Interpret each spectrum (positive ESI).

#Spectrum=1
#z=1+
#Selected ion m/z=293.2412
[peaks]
102.089=521
124.111=337
125.090=220
142.121=1363 [C8H16NO+]
160.132=9999 [C8H18NO2+]
161.135=570
223.975=395
ID: Tentatively Edetol, CC(O)CN(CCN(CC(C)O)CC(C)O)CC(C)O (C14H32N2O4, [M+H]+). This spectrum alone may not be enough to confirm it. (p = 0.62). RT 1333 s. Collision energy 21.
Structure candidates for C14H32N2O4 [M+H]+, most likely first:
Edetol, CC(O)CN(CCN(CC(C)O)CC(C)O)CC(C)O 0.62
something else 0.38

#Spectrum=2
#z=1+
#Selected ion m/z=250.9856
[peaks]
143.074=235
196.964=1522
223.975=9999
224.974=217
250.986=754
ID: Reads as inorganic or metal-containing ion. This scan alone may not settle the call. (p = 0.78). RT 1333 s. Collision energy 18.

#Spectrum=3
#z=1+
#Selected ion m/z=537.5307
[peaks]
281.293=762 [C18H37N2+]
282.277=9999 [C18H36NO+]
283.278=901
ID: Tentatively N-[2-(hexadecanoylamino)ethyl]hexadecanamide, CCCCCCCCCCCCCCCC(=O)NCCNC(=O)CCCCCCCCCCCCCCC or a related isomer (C34H68N2O2, [M+H]+). (p = 0.50). RT 1334 s. Collision energy 41.
Structure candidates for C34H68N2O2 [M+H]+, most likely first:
N-[2-(hexadecanoylamino)ethyl]hexadecanamide, CCCCCCCCCCCCCCCC(=O)NCCNC(=O)CCCCCCCCCCCCCCC 0.50
something else 0.50

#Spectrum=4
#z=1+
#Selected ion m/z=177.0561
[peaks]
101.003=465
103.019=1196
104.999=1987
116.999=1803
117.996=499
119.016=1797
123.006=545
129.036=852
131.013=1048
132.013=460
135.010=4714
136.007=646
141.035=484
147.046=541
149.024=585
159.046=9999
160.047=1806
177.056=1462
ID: Likely aluminium adduct ion: AlC5H12NO4+. (p = 0.73). RT 1334 s. Collision energy 11.7.

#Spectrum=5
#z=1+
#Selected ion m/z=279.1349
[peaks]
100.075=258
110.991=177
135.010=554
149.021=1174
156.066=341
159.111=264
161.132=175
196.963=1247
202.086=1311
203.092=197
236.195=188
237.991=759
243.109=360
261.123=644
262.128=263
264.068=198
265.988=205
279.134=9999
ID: Losses from the precursor: H2O to 261.123. Small ions: 100.075 C5H10NO+. RT 1337 s. Collision energy 20.

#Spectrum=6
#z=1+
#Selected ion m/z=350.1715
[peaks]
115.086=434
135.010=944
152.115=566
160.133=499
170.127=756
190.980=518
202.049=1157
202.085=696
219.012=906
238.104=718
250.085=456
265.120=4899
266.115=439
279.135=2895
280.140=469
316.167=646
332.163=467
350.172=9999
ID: Tentative formulas, best first: C22H24NO3+, score 0.58. The first would be C22H23NO3 as [M+H]+. Assuming C22H24NO3+: assigned ions: 279.135 C19H19O2+, 266.115 C17H16NO2+, 265.120 C18H17O2+, 250.085 C16H12NO2+, 202.085 C12H12NO2+. RT 1337 s. Collision energy 26.

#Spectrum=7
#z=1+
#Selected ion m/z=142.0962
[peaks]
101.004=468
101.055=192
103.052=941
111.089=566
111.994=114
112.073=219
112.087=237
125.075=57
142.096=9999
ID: Best ion formula, uncertain: C6H12N3O+. This scan alone may not settle the call. RT 1338 s. Collision energy 8.9.

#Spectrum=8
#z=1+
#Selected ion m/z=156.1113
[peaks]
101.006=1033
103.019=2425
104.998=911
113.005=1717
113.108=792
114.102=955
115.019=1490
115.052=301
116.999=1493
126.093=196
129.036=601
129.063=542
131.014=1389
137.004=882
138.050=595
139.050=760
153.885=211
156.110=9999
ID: Losses from the precursor: C2H2O to 114.102. Small ions: 114.102 C5H12N3+. RT 1338 s. Collision energy 10.

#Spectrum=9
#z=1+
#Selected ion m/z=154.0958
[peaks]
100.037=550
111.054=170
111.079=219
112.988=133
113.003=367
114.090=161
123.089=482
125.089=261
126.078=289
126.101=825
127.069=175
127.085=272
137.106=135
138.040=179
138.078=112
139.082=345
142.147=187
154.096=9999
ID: Losses from the precursor: HCN to 127.085, CO to 126.101. Small ions: 127.085 C6H11N2O+, 126.101 C6H12N3+, 111.054 C5H7N2O+. RT 1339 s. Collision energy 10.

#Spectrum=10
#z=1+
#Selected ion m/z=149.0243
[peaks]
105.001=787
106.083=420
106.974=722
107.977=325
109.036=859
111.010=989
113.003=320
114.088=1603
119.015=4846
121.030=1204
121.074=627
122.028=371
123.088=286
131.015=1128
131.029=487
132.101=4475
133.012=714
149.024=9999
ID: Losses from the precursor: CO to 121.030. RT 1340 s. Collision energy 9.

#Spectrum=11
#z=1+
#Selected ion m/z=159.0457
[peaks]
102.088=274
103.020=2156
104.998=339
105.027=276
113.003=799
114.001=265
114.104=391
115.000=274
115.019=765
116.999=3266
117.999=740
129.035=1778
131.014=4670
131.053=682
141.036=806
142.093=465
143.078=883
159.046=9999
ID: Losses from the precursor: H2O to 141.036, C2H4 to 131.014, CH2O to 129.035, C3H6 to 116.999. RT 1342 s. Collision energy 10.

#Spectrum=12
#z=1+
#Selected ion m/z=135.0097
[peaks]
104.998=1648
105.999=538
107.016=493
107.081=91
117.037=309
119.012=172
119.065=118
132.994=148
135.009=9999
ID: Losses from the precursor: CO to 107.016, CH2O to 104.998. RT 1343 s. Collision energy 8.

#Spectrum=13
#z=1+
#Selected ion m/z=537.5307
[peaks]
281.293=762 [C18H37N2+]
282.277=9999 [C18H36NO+]
283.280=922
ID: Tentatively N-[2-(hexadecanoylamino)ethyl]hexadecanamide, CCCCCCCCCCCCCCCC(=O)NCCNC(=O)CCCCCCCCCCCCCCC or a related isomer (C34H68N2O2, [M+H]+). (p = 0.67). RT 1343 s. Collision energy 41.
Structure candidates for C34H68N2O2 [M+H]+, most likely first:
N-[2-(hexadecanoylamino)ethyl]hexadecanamide, CCCCCCCCCCCCCCCC(=O)NCCNC(=O)CCCCCCCCCCCCCCC 0.67
something else 0.33

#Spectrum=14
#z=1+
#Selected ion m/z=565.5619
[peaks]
104.998=286
109.101=377
111.090=395
123.080=235
126.101=200
149.068=267
155.116=273
224.107=269
235.056=235
281.294=1033
282.277=9999 [C18H36NO+]
283.283=857
309.324=684 [C20H41N2+]
310.307=8022 [C20H40NO+]
311.312=1299
ID: [M+H]+ of C36H72N2O2; probably N-[2-(hexadecanoylamino)ethyl]octadecanamide, CCCCCCCCCCCCCCCCCC(=O)NCCNC(=O)CCCCCCCCCCCCCCC or a near isomer. (p = 0.71). RT 1343 s. Collision energy 43.
Structure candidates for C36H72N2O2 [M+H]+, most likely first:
N-[2-(hexadecanoylamino)ethyl]octadecanamide, CCCCCCCCCCCCCCCCCC(=O)NCCNC(=O)CCCCCCCCCCCCCCC 0.71
something else 0.29

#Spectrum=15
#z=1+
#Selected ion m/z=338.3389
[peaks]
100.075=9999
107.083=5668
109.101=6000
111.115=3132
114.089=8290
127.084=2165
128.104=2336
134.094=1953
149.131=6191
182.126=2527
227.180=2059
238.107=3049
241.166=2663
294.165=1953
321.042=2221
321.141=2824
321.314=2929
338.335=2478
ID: The ion is C22H44NO+. Some main peaks are unassigned, so the spectrum may be mixed. RT 1345 s. Collision energy 24.6.

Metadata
Organism: Homo sapiens
MS platform: Agilent 6550 QTOF
Material: follicular fluid
Method: HILIC positive mode
This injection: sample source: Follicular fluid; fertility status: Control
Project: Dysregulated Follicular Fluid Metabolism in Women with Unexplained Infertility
